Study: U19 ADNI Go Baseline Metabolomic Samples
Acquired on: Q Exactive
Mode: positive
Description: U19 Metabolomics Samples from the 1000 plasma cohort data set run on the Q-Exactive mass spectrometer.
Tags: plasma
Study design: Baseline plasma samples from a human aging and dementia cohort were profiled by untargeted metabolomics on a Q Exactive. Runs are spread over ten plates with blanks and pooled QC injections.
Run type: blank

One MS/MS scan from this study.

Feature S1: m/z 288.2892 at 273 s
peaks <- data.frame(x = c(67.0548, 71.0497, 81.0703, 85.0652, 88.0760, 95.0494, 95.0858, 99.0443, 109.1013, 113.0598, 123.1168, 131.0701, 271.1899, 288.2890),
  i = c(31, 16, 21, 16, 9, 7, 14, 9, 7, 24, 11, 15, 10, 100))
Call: Tentative composition C17H38NO2+.
Fragment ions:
  m/z 67.0548 C5H7+
  m/z 71.0497 C4H7O+
  m/z 81.0703 C6H9+
  m/z 85.0652 C5H9O+
  m/z 95.0858 C7H11+
  m/z 109.1013 C8H13+
  m/z 288.2890 precursor
